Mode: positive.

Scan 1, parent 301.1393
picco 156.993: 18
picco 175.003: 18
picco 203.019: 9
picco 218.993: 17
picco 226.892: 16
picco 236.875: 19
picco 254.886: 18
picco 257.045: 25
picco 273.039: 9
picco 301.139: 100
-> No formula scored well. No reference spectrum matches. Elutes at 14.7 min.

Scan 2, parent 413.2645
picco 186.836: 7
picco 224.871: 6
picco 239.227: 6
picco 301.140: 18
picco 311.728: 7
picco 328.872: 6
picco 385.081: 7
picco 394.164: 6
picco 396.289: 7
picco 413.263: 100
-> Ion formula C24H38NaO4+; adduct and structure open. A better scan would help confirm this. Elutes at 15.8 min.

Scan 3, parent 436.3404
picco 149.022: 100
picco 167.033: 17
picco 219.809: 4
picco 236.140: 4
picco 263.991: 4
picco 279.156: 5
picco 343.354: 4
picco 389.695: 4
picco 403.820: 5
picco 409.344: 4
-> Ion C26H46NO4+, likely [M+NH4]+ of C26H42O4; structure open. Likely class: Benzene and substituted derivatives. A better scan would help confirm this. (p = 0.85). Elutes at 16.6 min.
Possible structures for C26H42O4 [M+NH4]+ (probability): 0.10 Dinonyl phthalate, CCCCCCCCCOC(=O)c1ccccc1C(=O)OCCCCCCCCC | 0.05 Octyl decyl phthalate, CCCCCCCCCCOC(=O)c1ccccc1C(=O)OCCCCCCCC | 0.03 1-O-heptyl 2-O-undecyl benzene-1,2-dicarboxylate, CCCCCCCCCCCOC(=O)c1ccccc1C(=O)OCCCCCCC | 0.03 bis(2-ethylheptyl) benzene-1,2-dicarboxylate, CCCCCC(CC)COC(=O)c1ccccc1C(=O)OCC(CC)CCCCC | 0.79 other
Peaks: 149.022 C8H5O3+ | 167.033 C8H7O4+ | 279.156 C16H23O4+

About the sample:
Listed for the study as a whole: Synechococcus, environmental samples
MS platform: Orbitrap Fusion
Preparation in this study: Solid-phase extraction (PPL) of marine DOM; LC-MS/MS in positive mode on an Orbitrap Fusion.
Method: positive mode MS2, Orbitrap Fusion
Material: marine DOM (PPL extract)
Project: DOM Interlab-LCMS 2021 - lab20
